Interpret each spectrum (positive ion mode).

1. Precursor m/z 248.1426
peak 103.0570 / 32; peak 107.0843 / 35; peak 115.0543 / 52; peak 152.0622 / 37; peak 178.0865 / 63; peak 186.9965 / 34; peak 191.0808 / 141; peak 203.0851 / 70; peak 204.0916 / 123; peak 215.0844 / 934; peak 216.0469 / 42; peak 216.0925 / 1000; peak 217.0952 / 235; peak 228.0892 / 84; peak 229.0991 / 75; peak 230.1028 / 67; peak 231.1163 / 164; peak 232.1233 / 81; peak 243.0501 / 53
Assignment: Ion formula C18H18N+; adduct and structure open. Some main peaks are unassigned, so the spectrum may be mixed. RT 260 s.

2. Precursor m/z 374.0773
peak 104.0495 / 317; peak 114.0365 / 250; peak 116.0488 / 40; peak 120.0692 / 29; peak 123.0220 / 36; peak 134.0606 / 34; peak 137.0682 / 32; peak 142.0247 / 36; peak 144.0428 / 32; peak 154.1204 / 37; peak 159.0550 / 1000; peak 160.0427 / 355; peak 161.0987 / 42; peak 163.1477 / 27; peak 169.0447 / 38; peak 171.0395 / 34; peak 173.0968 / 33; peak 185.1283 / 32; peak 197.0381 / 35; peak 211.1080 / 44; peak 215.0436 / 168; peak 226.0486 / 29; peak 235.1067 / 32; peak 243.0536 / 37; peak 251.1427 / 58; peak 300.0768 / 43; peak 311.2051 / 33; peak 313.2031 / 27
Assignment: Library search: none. Formula candidates: C15H15F3N3O3S+, score 0.90. If right, neutral C15H14F3N3O3S, [M+H]+. Assuming C15H15F3N3O3S+: fragment formulas: 300.0768 C13H13F3N3S+, 211.1080 C10H15N2O3+, 160.0427 C6H10NO2S+. RT 270 s.

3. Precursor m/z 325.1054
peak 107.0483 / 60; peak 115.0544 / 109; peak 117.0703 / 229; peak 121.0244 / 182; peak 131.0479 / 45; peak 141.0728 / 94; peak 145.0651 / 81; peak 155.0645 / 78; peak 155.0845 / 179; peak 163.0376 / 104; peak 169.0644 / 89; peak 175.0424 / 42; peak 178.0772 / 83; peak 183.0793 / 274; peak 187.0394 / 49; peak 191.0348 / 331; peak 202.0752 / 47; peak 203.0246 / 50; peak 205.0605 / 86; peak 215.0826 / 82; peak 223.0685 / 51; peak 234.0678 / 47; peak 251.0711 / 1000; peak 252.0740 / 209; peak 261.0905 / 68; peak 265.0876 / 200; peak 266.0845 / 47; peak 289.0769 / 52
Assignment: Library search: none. No formula scored well. Low-mass fragments fit 155.0845 C12H11+, 115.0544 C9H7+. RT 271 s.

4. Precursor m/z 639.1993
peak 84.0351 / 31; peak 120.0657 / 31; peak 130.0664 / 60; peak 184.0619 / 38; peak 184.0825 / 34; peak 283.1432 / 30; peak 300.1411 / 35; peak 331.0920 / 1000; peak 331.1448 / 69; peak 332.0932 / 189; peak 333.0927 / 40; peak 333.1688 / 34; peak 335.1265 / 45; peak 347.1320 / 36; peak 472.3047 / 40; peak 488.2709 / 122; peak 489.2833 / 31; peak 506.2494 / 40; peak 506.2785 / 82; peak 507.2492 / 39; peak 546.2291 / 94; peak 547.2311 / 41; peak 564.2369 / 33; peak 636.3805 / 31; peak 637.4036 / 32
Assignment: C38H32NaO8+; most likely C19H16O4 as [2M+Na]+. No structure assigned. Another ion of the same compound would help confirm this. (p = 0.85). RT 319 s.
Assigned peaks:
m/z 335.1265 C21H19O4+
m/z 333.0927 C15H18NaO7+
m/z 331.0920 C19H16NaO4+

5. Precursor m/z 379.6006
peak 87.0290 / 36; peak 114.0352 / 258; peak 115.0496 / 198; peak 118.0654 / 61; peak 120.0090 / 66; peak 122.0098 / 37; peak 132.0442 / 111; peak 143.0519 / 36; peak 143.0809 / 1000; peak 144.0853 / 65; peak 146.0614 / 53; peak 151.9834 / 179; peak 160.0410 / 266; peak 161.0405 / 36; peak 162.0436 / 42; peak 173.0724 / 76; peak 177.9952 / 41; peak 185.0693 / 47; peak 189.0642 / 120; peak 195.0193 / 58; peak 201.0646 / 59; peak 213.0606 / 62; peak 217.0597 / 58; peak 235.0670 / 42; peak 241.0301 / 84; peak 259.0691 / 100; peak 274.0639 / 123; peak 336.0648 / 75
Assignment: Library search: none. No formula scored well. Low-mass fragments fit 143.0809 C6H11N2O2+, 115.0496 C4H7N2O2+. RT 210 s.

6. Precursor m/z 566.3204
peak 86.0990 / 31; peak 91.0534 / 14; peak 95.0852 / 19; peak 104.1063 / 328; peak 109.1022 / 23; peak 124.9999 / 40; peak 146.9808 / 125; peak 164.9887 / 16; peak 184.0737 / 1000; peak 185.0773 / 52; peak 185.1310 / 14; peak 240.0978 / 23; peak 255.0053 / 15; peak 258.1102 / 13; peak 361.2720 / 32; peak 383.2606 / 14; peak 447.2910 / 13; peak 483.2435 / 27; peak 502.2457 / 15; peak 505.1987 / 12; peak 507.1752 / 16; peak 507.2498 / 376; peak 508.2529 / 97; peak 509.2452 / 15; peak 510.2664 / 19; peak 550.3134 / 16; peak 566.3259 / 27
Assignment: Ion formula C28H50NNaO7P+; adduct and structure open. Another ion of the same compound would help confirm this. RT 383 s.

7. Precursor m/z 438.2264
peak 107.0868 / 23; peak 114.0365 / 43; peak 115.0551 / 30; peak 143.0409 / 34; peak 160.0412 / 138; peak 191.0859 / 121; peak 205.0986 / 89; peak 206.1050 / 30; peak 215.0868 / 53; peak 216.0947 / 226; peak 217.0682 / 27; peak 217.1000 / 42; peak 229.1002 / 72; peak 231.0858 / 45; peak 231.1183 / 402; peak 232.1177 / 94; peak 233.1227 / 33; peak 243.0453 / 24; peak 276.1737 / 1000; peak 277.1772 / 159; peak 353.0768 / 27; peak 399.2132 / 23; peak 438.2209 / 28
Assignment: Ion formula C26H32NO5+; adduct and structure open. RT 246 s.

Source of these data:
Source: Homo sapiens
Instrument: maXis
Sample metadata: material: plasma
Data set: S aureus infection biomarkers
Tags: GNPS, Metabolomics, plasma, human
MassIVE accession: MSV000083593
